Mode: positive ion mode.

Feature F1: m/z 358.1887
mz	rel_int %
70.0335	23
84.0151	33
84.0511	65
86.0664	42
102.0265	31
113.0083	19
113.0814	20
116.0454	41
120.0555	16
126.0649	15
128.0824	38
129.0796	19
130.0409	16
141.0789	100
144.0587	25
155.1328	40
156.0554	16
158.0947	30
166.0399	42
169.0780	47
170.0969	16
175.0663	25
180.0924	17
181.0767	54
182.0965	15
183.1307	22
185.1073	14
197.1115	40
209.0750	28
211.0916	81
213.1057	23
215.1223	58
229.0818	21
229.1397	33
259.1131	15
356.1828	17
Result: Peaks explained: 181.0767 C12H9N2+, 128.0824 C5H10N3O+, 116.0454 C3H6N3O2+. Ion formula probably C18H24N5O3+. Much of the strong signal is not assigned to this ion. It comes off at 1.7 min.

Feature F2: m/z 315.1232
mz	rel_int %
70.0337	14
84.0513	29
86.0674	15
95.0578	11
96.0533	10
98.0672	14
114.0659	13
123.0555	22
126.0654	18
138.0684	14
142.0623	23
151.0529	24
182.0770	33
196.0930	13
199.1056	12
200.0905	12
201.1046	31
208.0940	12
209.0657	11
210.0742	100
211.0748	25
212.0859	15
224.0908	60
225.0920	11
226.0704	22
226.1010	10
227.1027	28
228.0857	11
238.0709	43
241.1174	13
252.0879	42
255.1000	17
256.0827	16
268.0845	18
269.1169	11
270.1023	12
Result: Mass differences fit CH3NO to 270.1023, CH2O2 to 269.1169. Low-mass fragments fit 126.0654 C5H8N3O+, 123.0555 C6H7N2O+, 114.0659 C4H8N3O+. It comes off at 1.7 min.

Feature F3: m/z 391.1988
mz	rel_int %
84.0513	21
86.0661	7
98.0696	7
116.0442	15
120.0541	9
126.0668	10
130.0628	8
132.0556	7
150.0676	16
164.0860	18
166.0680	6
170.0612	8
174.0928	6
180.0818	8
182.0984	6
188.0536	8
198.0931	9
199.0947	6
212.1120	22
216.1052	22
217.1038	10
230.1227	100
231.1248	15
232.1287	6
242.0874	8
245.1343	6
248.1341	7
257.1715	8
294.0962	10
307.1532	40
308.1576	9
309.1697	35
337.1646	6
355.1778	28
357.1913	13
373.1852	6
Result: Mass differences fit 2 H2O to 355.1778. Low-mass fragments fit 132.0556 C7H6N3+. It comes off at 1.7 min.

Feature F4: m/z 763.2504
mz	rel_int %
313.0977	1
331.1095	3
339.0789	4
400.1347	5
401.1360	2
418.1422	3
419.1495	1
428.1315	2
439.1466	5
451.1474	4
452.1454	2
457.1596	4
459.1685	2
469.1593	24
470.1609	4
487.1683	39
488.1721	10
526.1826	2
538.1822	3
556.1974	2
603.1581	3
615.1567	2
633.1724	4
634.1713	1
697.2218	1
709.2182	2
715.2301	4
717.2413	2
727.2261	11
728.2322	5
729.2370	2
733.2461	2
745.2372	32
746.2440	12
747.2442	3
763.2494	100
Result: Mass differences fit H2O to 745.2372, 2 H2O to 727.2261. It comes off at 1.7 min.

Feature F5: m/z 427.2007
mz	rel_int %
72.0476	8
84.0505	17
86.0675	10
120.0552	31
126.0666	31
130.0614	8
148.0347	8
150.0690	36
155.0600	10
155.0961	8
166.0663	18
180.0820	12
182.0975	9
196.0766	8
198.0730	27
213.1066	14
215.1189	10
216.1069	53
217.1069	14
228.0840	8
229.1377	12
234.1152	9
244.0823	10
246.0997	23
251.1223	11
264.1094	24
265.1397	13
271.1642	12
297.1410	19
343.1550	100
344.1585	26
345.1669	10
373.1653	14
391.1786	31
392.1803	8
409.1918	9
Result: Mass differences fit 2 H2O to 391.1786. Low-mass fragments fit 120.0552 C6H6N3+. It comes off at 1.8 min.

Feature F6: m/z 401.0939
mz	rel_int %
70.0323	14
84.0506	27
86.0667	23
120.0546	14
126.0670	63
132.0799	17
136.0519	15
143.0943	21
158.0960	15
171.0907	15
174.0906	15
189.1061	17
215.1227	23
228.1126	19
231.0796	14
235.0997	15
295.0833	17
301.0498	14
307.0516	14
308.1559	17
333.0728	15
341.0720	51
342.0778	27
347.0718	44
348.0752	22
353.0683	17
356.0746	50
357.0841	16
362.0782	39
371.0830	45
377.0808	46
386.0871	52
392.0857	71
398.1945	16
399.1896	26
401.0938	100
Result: Mass differences fit CH2O to 371.0830, C2H4O2 to 341.0720. Low-mass fragments fit 158.0960 C11H12N+. It comes off at 1.9 min.

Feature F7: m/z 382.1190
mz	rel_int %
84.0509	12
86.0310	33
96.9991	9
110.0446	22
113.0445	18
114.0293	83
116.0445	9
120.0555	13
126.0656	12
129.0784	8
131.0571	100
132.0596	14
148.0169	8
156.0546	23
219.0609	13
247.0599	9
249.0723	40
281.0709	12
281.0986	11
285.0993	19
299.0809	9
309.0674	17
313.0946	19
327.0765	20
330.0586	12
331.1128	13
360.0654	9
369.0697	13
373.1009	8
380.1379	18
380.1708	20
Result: Low-mass fragments fit 126.0656 C5H8N3O+, 120.0555 C6H6N3+. It comes off at 1.9 min.

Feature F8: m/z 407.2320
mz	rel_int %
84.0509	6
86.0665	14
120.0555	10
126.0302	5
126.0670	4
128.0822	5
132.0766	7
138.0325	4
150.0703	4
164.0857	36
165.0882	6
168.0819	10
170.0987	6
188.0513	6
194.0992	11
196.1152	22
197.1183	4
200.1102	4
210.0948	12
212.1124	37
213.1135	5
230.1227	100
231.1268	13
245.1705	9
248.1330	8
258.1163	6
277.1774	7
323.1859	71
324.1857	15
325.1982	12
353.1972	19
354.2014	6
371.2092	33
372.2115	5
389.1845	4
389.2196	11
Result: Mass differences fit H2O to 389.2196, 2 H2O to 371.2092. Low-mass fragments fit 120.0555 C6H6N3+. It comes off at 1.9 min.

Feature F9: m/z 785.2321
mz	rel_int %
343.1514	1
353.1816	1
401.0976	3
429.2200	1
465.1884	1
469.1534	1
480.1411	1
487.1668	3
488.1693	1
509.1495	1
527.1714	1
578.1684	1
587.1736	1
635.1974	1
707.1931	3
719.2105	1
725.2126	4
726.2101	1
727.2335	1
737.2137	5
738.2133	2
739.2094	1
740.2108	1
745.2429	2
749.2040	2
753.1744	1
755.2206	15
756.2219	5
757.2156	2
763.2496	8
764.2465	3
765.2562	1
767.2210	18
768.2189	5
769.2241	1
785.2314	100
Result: Mass differences fit H2O to 767.2210, CH2O to 755.2206, C2H4O2 to 725.2126. It comes off at 1.9 min.

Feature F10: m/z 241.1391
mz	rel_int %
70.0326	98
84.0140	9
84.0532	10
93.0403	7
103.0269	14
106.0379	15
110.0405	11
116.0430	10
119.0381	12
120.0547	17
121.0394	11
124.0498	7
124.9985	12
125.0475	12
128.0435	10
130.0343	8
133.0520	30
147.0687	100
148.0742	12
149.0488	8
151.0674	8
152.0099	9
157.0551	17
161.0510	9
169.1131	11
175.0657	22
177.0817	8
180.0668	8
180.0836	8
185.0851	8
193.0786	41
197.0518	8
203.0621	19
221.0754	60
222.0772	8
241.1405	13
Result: Low-mass fragments fit 124.0498 C5H6N3O+, 120.0547 C6H6N3+. It comes off at 2.0 min.

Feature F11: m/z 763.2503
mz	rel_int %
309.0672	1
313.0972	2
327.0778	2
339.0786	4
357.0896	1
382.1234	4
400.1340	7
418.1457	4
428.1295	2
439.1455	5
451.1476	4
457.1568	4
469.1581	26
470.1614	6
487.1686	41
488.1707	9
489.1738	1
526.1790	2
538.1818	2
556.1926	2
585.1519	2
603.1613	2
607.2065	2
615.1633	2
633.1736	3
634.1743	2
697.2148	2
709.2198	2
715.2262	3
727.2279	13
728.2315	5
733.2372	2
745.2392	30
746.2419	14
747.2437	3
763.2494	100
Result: Mass differences fit H2O to 745.2392, 2 H2O to 727.2279, C12H20O10 to 439.1455. It comes off at 2.2 min.

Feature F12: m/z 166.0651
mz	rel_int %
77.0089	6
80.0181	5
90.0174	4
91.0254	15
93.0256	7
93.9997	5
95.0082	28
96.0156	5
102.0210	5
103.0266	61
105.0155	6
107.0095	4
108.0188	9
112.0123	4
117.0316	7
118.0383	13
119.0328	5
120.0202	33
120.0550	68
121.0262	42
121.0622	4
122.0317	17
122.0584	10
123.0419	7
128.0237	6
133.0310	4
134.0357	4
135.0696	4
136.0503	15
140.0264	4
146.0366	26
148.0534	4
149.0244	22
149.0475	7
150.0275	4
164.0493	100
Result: Unassigned. It comes off at 2.2 min.

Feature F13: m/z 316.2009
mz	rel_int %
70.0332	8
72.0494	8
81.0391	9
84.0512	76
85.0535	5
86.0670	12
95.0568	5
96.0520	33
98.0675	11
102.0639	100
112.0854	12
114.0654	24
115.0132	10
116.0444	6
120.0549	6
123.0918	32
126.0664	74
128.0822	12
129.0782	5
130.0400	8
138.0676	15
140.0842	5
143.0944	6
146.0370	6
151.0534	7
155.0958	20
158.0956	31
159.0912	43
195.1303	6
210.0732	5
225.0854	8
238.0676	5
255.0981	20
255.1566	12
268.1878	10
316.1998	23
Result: Low-mass fragments fit 159.0912 C10H11N2+, 158.0956 C11H12N+, 123.0918 C7H11N2+. Commonly read as 159.0912 (tryptophan immonium), though other structures fit. It comes off at 2.4 min.

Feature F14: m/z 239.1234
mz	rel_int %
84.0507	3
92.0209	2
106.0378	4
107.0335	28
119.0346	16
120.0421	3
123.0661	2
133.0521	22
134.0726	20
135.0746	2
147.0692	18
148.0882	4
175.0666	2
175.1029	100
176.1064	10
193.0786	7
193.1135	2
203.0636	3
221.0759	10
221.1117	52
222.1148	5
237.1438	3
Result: Mass differences fit H2O to 221.1117. Low-mass fragments fit 107.0335 C3H7O4+. It comes off at 2.4 min.

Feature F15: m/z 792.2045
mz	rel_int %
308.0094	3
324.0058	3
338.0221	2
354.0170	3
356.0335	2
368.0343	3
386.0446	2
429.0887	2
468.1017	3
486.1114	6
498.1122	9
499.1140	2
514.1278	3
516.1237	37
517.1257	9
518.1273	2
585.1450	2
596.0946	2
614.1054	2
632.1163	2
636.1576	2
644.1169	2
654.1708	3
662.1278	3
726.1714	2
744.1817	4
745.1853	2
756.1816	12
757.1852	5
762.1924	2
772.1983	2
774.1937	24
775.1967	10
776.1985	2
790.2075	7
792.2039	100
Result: Mass differences fit H2O to 774.1937, 2 H2O to 756.1816. It comes off at 2.5 min.

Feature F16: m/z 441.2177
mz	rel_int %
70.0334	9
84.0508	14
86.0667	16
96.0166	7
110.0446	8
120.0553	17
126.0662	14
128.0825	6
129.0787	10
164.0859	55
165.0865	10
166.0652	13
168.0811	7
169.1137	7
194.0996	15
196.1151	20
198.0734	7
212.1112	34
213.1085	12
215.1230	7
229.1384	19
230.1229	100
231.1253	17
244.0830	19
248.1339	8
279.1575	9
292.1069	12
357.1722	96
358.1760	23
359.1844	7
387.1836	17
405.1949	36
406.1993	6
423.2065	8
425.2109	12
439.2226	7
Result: Mass differences fit 2 H2O to 405.1949, 3 H2O to 387.1836. Low-mass fragments fit 120.0553 C6H6N3+. It comes off at 2.6 min.

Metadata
Species: Amycolatopsis sp. AA4
Instrument: impact HD
Run details: method: C18 reversed phase, positive ESI, Q-TOF (impact HD); strain: AA4; time: 4 days; genome: CP024894; extract: 50% methanol in water; medium: ISP2 agar
Project: Amycolatopsis sp AA4 - small dataset
